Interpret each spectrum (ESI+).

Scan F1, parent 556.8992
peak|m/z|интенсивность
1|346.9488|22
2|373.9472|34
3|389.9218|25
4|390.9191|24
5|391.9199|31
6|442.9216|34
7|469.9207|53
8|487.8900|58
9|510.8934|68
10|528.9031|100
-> Likely inorganic or metal-containing ion. RT 104 s.

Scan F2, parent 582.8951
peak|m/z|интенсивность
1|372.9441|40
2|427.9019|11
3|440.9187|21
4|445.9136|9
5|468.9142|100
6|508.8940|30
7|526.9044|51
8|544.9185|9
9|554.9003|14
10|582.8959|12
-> Likely inorganic or metal-containing ion. RT 105 s.

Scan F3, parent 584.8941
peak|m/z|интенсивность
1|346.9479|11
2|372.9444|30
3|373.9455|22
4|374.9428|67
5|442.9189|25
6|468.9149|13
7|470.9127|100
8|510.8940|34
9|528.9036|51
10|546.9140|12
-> Likely inorganic or metal-containing ion. RT 105 s.

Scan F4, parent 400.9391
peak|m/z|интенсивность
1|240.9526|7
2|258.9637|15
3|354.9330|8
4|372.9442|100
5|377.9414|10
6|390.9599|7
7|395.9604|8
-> Likely inorganic or metal-containing ion. RT 106 s.

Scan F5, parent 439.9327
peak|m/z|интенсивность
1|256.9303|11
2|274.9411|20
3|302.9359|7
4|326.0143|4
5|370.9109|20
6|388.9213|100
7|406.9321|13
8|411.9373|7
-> Likely inorganic or metal-containing ion. RT 107 s.

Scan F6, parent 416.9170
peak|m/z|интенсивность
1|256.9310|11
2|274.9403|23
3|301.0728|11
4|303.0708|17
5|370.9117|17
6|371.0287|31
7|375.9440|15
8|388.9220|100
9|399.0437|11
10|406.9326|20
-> Likely inorganic or metal-containing ion. A better scan would help confirm this. RT 108 s.

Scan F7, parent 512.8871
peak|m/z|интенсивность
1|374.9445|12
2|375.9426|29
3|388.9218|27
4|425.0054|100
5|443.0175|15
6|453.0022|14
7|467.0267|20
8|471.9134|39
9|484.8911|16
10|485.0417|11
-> Likely inorganic or metal-containing ion. A better scan would help confirm this. RT 108 s.

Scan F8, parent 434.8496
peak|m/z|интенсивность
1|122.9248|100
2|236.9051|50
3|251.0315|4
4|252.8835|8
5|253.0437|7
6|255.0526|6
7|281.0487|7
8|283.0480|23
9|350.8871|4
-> Likely inorganic or metal-containing ion. RT 108 s.

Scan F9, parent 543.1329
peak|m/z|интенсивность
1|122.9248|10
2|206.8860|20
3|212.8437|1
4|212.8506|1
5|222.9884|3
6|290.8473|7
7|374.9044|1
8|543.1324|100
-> Composition C21H28NaO15+; not identified further. A better scan would help confirm this. RT 110 s.

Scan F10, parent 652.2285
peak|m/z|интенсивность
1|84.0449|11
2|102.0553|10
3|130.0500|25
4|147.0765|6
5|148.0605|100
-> Tentative formulas, best first: C36H34N3O9+ 0.12. Fragments with one fitting formula: 148.0605 C5H10NO4+, 147.0765 C5H11N2O3+, 130.0500 C5H8NO3+, 102.0553 C4H8NO2+, 84.0449 C4H6NO+. RT 113 s.

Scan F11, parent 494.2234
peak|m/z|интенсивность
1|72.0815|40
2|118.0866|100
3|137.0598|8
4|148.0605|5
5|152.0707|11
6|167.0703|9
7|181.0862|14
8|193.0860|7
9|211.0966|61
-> Best ion formula, uncertain: C21H36NO12+. RT 116 s.
Peak formulas, by exact mass: 137.0598 C8H9O2+ | 152.0707 C8H10NO2+ | 167.0703 C9H11O3+ | 181.0862 C10H13O3+ | 193.0860 C11H13O3+ | 211.0966 C11H15O4+

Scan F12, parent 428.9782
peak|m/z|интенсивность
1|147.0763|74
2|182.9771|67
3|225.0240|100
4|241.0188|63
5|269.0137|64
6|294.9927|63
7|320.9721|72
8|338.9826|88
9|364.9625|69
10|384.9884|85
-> Mass differences fit CO2 to 384.9884, CH2O2 + H2O to 364.9625. Fragments with one fitting formula: 147.0763 C5H11N2O3+. RT 137 s.

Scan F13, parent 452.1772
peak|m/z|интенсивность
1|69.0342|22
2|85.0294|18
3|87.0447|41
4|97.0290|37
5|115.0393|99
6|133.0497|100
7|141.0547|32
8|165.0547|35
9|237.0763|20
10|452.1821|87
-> Fragments with one fitting formula: 141.0547 C7H9O3+, 133.0497 C5H9O4+, 115.0393 C5H7O3+, 97.0290 C5H5O2+. RT 144 s.

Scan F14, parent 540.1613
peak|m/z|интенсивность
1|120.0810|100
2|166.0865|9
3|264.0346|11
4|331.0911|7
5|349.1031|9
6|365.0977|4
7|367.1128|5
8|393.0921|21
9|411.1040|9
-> Fragments with one fitting formula: 166.0865 C9H12NO2+, 120.0810 C8H10N+. Often a marker: 120.0810 (phenylalanine immonium); isomers are possible. RT 152 s.

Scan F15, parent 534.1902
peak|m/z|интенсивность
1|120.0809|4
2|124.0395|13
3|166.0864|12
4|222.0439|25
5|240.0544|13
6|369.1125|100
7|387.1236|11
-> Tentative formulas, best first: C25H32N3O8S+ 0.19. Fragments with one fitting formula: 124.0395 C6H6NO2+. RT 152 s.

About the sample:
Organism listed for the study: Viridiplantae
Instrument: Orbitrap Fusion
Sample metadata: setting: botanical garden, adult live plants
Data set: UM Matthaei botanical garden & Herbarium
